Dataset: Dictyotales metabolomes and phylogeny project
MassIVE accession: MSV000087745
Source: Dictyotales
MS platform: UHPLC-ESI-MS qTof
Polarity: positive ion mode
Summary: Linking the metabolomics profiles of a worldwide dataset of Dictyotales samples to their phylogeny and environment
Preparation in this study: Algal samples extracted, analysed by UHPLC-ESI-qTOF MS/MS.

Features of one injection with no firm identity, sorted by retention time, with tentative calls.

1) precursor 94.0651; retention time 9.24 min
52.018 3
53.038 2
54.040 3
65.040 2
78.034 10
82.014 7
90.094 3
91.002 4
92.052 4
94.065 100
Ion C6H8N+, likely [M+H]+ of C6H7N; structure open.

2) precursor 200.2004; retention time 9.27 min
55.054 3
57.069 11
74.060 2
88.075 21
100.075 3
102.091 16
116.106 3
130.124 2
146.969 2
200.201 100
[M+H]+ of C12H25NO; probably Dodecanamide, CCCCCCCCCCCC(N)=O or a near isomer. Estimated probability 0.73.
Chance of each structure for C12H25NO [M+H]+: Dodecanamide, CCCCCCCCCCCC(N)=O (0.73) | not listed (0.27)
Peak formulas, by exact mass: 200.201 C12H26NO+ (precursor) | 116.106 C6H14NO+ | 102.091 C5H12NO+ | 100.075 C5H10NO+ | 88.075 C4H10NO+ | 74.060 C3H8NO+ | 57.069 C4H9+ | 55.054 C4H7+

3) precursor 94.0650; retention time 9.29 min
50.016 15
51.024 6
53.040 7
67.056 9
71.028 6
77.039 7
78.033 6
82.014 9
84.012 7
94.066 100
The ion is C6H8N+. A better scan would help confirm this.

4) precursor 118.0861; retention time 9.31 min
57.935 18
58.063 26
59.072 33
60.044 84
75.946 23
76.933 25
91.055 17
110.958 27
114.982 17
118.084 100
Small ions: 60.044 C2H6NO+.

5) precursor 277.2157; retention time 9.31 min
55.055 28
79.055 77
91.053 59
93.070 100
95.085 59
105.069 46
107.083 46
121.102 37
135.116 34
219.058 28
The ion is C18H29O2+.

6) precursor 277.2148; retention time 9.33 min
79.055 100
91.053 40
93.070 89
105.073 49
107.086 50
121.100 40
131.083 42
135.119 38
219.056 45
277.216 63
The ion is C18H29O2+.

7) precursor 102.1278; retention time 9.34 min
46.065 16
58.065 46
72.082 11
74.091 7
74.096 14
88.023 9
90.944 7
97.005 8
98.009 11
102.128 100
The ion is C6H16N+. A better scan would help confirm this.

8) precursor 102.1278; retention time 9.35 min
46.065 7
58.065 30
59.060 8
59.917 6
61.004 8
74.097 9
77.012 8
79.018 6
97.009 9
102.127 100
Ion C6H16N+, likely [M+H]+ of C6H15N; structure open.

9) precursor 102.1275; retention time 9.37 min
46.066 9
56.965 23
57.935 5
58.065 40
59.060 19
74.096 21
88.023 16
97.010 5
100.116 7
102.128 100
[M+H]+ of C6H15N; best candidate, uncertain: Triethylamine, CCN(CC)CC.

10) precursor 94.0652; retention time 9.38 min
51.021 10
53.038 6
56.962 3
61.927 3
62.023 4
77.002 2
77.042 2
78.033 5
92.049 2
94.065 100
The ion is C6H8N+. A better scan would help confirm this.

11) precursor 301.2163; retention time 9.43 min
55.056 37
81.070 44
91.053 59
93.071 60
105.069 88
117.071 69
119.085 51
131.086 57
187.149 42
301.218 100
The ion is C20H29O2+.

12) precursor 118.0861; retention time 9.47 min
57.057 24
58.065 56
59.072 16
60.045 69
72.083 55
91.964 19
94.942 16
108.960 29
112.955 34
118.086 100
The ion is C5H12NO2+.

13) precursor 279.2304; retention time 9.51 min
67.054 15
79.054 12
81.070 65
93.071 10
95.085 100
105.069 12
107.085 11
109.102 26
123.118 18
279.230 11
Ion formula probably C18H31O2+. Estimated probability 0.80.
Peak formulas, by exact mass: 279.230 C18H31O2+ (precursor) | 109.102 C8H13+ | 107.085 C8H11+ | 105.069 C8H9+ | 95.085 C7H11+ | 93.071 C7H9+ | 81.070 C6H9+ | 79.054 C6H7+ | 67.054 C5H7+

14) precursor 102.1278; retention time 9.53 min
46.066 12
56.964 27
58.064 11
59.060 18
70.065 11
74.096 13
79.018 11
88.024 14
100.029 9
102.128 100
Ion C6H16N+, likely [M+H]+ of C6H15N; structure open.

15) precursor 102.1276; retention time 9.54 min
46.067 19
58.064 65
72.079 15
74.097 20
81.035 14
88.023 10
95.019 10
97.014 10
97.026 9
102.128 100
The ion is C6H16N+. A better scan would help confirm this.

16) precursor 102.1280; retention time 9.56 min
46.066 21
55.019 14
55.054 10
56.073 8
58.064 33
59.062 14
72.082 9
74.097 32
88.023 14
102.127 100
[M+H]+ of C6H15N; best candidate, uncertain: Triethylamine, CCN(CC)CC. A better scan would help confirm this. Estimated probability 0.61.
Chance of each structure for C6H15N [M+H]+: Triethylamine, CCN(CC)CC (0.61) | not listed (0.39)
Peak formulas, by exact mass: 102.127 C6H16N+ (precursor) | 74.097 C4H12N+ | 72.082 C4H10N+ | 58.064 C3H8N+ | 55.054 C4H7+ | 46.066 C2H8N+

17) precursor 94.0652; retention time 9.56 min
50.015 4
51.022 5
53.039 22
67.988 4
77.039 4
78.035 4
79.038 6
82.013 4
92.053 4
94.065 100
The ion is C6H8N+. A better scan would help confirm this. Estimated probability 0.98.
Peak formulas, by exact mass: 94.065 C6H8N+ (precursor) | 78.035 C5H4N+ | 77.039 C6H5+ | 53.039 C4H5+ | 51.022 C4H3+ | 50.015 C4H2+•

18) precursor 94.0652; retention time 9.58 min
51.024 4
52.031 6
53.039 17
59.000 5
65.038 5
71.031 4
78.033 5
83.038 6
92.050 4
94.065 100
The ion is C6H8N+.

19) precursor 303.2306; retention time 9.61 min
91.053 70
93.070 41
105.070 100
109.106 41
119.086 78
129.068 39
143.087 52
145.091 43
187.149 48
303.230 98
Small ions: 119.086 C9H11+, 105.070 C8H9+, 93.070 C7H9+.

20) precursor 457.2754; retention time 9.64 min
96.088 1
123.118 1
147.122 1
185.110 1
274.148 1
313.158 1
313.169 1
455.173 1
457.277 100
The ion is C22H42NaO8+. This ion alone may not settle the call.

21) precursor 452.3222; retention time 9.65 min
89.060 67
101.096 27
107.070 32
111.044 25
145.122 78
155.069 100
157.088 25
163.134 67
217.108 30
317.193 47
The ion is C22H46NO8+. A better scan would help confirm this. Estimated probability 0.96.
Peak formulas, by exact mass: 217.108 C10H17O5+ | 157.088 C11H11N+• | 145.122 C8H17O2+ | 111.044 C6H7O2+ | 107.070 C4H11O3+ | 101.096 C6H13O+ | 89.060 C4H9O2+

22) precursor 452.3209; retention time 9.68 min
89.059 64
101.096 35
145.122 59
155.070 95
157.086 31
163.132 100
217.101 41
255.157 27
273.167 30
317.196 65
The ion is C22H46NO8+. Estimated probability 1.00.
Peak formulas, by exact mass: 157.086 C8H13O3+ | 155.070 C8H11O3+ | 145.122 C8H17O2+ | 101.096 C6H13O+ | 89.059 C4H9O2+

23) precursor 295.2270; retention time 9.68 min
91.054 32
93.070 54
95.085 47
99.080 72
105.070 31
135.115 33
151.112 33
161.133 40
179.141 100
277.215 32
The ion is C18H31O3+. A better scan would help confirm this.

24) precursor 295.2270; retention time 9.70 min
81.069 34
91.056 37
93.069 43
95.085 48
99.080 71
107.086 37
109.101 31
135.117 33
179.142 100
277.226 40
Ion formula probably C18H31O3+.

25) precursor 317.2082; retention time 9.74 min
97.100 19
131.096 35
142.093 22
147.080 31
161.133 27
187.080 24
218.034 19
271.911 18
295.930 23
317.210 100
The ion is C18H30NaO3+. This ion alone may not settle the call.

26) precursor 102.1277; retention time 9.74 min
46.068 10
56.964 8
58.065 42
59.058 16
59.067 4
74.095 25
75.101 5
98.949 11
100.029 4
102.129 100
The ion is C6H16N+. A better scan would help confirm this.

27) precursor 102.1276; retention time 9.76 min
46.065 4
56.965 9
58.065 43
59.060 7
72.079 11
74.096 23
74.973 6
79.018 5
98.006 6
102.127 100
[M+H]+ of C6H15N; best candidate, uncertain: Triethylamine, CCN(CC)CC. A better scan would help confirm this. Estimated probability 0.61.
Chance of each structure for C6H15N [M+H]+: Triethylamine, CCN(CC)CC (0.61) | not listed (0.39)
Peak formulas, by exact mass: 102.127 C6H16N+ (precursor) | 74.096 C4H12N+ | 58.065 C3H8N+ | 46.065 C2H8N+

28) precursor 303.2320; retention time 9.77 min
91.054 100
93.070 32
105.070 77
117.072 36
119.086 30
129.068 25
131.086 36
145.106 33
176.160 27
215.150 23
The ion is C20H31O2+.

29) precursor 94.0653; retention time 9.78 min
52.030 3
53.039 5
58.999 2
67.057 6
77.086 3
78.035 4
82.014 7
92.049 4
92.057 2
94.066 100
Ion formula probably C6H8N+.

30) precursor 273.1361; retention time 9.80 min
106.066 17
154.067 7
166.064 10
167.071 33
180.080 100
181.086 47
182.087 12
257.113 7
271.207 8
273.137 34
Small ions: 106.066 C7H8N+.

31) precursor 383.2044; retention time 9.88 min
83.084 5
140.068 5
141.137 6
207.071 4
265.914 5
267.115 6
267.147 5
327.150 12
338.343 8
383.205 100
Unassigned.

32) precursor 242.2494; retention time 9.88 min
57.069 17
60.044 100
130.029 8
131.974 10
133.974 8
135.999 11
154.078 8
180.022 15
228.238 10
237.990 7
Not annotated.

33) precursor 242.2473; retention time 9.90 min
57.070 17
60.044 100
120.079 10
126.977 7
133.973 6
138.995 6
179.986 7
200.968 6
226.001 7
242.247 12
Ion C15H32NO+, likely [M+H]+ of C15H31NO; structure open. Estimated probability 0.84.
Chance of each structure for C15H31NO [M+H]+: N-tridecylacetamide, CCCCCCCCCCCCCNC(C)=O (0.20) | 6-Acetamidotridecane, CCCCCCCC(CCCCC)NC(C)=O (0.03) | not listed (0.77)
Peak formulas, by exact mass: 242.247 C15H32NO+ (precursor) | 60.044 C2H6NO+ | 57.070 C4H9+

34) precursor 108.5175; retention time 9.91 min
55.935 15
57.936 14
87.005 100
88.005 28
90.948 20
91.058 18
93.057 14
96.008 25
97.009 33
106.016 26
Unknown.
